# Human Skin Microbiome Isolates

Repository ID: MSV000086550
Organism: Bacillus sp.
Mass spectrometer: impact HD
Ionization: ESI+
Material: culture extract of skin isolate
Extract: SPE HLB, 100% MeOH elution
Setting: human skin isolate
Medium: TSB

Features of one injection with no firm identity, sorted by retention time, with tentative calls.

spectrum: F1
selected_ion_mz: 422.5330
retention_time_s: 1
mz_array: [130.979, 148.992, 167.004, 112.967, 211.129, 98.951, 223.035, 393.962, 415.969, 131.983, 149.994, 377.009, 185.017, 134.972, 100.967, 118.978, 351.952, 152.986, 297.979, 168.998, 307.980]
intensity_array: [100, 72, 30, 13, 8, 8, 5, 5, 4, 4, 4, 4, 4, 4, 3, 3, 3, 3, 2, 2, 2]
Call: Likely inorganic or metal-containing ion. Estimated probability 0.80.

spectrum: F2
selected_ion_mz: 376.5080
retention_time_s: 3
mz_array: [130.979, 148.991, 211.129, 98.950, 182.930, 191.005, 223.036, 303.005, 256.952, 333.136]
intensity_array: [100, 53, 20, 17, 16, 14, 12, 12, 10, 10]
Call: Likely inorganic or metal-containing ion. This scan alone may not settle the call. Estimated probability 0.78.

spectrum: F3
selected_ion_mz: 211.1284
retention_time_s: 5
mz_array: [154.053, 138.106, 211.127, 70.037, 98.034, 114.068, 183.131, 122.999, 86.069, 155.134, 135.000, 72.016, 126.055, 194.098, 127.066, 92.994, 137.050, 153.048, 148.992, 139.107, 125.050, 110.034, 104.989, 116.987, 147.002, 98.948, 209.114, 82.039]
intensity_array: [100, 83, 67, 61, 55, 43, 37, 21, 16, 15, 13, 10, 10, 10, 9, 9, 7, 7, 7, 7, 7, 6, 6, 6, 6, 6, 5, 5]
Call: No annotation.

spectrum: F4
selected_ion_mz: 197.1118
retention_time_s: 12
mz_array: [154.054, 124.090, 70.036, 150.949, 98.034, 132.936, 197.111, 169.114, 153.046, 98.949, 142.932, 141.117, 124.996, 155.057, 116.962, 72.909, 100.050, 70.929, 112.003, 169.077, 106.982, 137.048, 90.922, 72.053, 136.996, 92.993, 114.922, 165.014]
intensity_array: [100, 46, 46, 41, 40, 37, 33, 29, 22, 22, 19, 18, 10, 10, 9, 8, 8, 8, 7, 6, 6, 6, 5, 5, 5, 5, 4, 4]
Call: By mass alone: 100.050 C3H6N3O+.

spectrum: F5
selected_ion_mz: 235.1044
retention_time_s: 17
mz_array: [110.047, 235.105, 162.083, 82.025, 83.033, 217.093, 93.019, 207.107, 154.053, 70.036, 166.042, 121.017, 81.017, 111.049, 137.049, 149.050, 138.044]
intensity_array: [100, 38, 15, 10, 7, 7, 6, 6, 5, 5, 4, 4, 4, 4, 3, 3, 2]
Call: Candidate ion formulas, none certain: C7H15N4O5+ (38% of fragment height). If right, neutral C7H14N4O5, [M+H]+.

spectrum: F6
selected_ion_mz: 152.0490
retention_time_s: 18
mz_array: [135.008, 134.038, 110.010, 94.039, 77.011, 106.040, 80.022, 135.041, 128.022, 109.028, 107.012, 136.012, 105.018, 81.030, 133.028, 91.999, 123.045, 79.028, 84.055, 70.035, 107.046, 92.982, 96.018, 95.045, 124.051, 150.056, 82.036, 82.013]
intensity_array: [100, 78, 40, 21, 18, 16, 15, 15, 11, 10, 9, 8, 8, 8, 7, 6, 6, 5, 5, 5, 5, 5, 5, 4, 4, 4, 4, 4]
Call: Precursor loses H2O to 134.038.

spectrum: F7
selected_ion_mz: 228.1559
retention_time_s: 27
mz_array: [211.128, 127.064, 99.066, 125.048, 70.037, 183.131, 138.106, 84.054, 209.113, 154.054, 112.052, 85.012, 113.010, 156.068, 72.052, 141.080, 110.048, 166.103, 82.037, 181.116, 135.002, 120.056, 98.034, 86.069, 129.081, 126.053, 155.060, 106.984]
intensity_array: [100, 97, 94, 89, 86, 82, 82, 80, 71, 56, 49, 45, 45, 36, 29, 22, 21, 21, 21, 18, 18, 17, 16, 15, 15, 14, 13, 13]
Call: Precursor loses NH3 to 211.128. By mass alone: 99.066 C3H7N4+.

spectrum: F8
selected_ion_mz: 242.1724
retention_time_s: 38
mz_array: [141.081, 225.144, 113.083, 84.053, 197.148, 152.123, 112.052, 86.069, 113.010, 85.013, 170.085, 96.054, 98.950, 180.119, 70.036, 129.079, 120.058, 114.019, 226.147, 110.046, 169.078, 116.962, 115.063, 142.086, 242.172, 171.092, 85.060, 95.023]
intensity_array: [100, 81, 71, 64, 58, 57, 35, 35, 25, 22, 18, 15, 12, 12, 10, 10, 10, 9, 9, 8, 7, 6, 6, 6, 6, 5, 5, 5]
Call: Precursor loses NH3 to 225.144.
